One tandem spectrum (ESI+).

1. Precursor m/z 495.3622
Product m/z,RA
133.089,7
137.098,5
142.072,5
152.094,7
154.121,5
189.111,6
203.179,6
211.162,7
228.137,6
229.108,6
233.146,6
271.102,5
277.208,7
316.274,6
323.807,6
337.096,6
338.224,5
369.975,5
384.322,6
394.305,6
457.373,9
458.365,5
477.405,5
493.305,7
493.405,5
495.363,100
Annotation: Ion formula C27H52NaO6+; adduct and structure open. This ion alone may not settle the call. Eluted at 7.9 min.

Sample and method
Sample origin: Homo sapiens
MS platform: maXis
Material: skin swab
Project: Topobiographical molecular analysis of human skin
